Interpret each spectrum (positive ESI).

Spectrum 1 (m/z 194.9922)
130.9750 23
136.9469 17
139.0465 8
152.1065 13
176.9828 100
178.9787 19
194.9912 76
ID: Tentative composition C6H4NaO6+. This scan alone may not settle the call. Retention time: 96 s.

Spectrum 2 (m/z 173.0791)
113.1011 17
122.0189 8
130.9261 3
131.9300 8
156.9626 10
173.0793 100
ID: Tentative composition C6H14NaO4+. This ion alone may not settle the call. Retention time: 97 s.

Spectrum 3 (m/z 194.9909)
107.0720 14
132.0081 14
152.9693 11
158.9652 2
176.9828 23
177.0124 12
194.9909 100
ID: The ion is C6H4NaO6+. This scan alone may not settle the call. Retention time: 98 s.

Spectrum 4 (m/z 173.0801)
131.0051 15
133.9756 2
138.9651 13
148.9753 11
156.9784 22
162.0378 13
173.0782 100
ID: Tentative composition C6H14NaO4+. This ion alone may not settle the call. Retention time: 101 s.

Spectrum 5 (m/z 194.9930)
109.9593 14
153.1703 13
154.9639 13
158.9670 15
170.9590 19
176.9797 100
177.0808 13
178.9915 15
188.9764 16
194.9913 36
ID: Reads as inorganic or metal-containing ion. This scan alone may not settle the call. (p = 0.74). Retention time: 102 s.

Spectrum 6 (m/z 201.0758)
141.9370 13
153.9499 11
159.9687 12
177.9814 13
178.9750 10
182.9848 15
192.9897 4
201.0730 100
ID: Reads as inorganic or metal-containing ion. This scan alone may not settle the call. (p = 0.77). Retention time: 105 s.

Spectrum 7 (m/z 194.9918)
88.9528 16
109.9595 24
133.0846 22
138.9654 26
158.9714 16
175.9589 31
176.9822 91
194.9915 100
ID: The ion is C6H4NaO6+. This scan alone may not settle the call. Retention time: 105 s.

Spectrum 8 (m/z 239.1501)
89.0591 18 C4H9O2+ (piece *CCOCCO)
133.0878 54 C6H13O3+ (piece *CCOCCOCCO)
134.0925 7
151.0993 4
157.0848 3 C8H13O3+ loss of C2H10O3
177.1128 20 C8H17O4+ (piece *CCOCCOCCOCCO)
178.1261 3
195.1273 4
196.1544 3
239.1493 100 C10H23O6+ precursor
ID: [M+H]+ of C10H22O6, probably pentaethylene glycol, OCCOCCOCCOCCOCCO. Likely class: Organooxygen compounds. (p = 0.85). Retention time: 106 s.
Structure candidates for C10H22O6 [M+H]+, most likely first: 0.85 pentaethylene glycol, OCCOCCOCCOCCOCCO | 0.15 not listed

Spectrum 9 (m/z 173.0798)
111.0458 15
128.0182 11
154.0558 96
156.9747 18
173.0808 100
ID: Tentative composition C6H14NaO4+. This ion alone may not settle the call. Some main peaks are unassigned, so the spectrum may be mixed. Retention time: 107 s.

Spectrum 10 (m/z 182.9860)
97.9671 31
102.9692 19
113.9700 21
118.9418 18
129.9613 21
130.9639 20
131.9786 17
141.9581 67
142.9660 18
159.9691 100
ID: Reads as inorganic or metal-containing ion. This scan alone may not settle the call. (p = 0.76). Retention time: 108 s.

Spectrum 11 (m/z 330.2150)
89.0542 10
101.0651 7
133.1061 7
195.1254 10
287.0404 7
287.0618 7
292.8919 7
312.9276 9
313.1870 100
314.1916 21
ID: Losses from the precursor: NH3 to 313.1870. Formula: undetermined. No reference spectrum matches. Retention time: 110 s.

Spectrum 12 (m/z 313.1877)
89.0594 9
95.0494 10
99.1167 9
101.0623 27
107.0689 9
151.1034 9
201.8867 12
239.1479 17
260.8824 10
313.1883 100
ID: The ion is C13H29O8+. This scan alone may not settle the call. Retention time: 110 s.

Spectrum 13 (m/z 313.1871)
89.0585 16 C4H9O2+
101.0613 31 C5H9O2+
133.0870 10 C6H13O3+
145.0863 8 C7H13O3+
151.0953 8 C6H15O4+
207.1210 9 C9H19O5+
255.9055 8
270.1658 8
311.2604 9
313.1860 100 C13H29O8+ precursor
ID: C13H29O8+; most likely C13H28O8 as [M+H]+. No structure assigned. Likely class: Glycerolipids. This scan alone may not settle the call. (p = 0.92). Retention time: 114 s.
Structure candidates for C13H28O8 [M+H]+, most likely first: 0.09 OCCOCCOCCOCC(O)COCCOCCO (in silico) | 0.05 pentaerythritol ethoxylate (3/4 EO/OH), OCCOCC(COCCO)(COCCO)COCCO | 0.03 OCCOCCOCCOCCOCC(O)COCCO (in silico) | 0.83 not listed

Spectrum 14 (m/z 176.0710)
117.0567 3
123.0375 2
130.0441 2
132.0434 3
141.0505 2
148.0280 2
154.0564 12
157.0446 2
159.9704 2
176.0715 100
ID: Tentative composition C10H10NO2+. Retention time: 117 s.

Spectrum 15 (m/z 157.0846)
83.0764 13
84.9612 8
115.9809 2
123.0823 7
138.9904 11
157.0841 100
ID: Tentative composition C8H13O3+. This scan alone may not settle the call. Retention time: 119 s.

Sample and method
Species: Homo sapiens
MS platform: maXis
Study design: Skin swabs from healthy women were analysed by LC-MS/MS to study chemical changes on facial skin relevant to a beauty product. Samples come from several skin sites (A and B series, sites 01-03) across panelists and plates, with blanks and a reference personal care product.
Sample metadata: method: C18 reverse phase, ESI positive, maXis; clinical group: healthy; material: facial skin swab; extract: ethanol-water 1:1
Project: Shiseido skin samples
Tags: skin, beauty products
